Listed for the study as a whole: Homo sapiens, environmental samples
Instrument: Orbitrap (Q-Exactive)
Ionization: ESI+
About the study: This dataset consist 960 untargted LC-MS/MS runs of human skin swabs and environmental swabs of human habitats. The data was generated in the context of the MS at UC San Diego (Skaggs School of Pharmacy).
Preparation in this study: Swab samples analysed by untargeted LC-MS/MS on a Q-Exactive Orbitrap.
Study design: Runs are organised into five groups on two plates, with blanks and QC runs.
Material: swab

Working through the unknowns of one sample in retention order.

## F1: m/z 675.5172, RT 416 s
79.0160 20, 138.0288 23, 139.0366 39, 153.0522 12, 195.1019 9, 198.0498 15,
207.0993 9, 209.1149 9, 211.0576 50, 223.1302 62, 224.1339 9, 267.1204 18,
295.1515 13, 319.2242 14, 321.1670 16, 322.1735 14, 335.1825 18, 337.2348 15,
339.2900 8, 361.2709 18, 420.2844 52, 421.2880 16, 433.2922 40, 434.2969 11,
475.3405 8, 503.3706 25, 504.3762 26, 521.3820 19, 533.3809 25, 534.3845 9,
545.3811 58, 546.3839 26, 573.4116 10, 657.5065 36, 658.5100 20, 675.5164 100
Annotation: Neutral losses: H2O to 657.5065. Ion formula probably C39H72NaO7+.

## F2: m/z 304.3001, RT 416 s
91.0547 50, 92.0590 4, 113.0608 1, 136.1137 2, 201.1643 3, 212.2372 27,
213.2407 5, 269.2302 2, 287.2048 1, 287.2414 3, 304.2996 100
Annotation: Tentatively Benzododecinium, CCCCCCCCCCCC[N+](C)(C)Cc1ccccc1 or a related isomer (C21H38N, [M]+). Class: Benzene and substituted derivatives. A better scan would help confirm this.
Candidates for C21H38N [M]+, with the chance of each: Benzododecinium, CCCCCCCCCCCC[N+](C)(C)Cc1ccccc1, p=0.54; other, p=0.46

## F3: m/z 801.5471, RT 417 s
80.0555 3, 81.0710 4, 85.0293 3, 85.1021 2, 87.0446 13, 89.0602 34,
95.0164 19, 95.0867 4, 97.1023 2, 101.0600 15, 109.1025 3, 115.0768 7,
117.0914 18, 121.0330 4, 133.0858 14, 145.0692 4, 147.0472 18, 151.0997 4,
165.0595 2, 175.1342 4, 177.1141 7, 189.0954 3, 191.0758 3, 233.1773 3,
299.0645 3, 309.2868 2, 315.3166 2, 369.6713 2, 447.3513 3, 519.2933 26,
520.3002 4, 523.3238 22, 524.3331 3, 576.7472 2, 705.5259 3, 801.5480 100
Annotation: Ion formula probably C42H82KO11+. Another ion of the same compound would help confirm this.
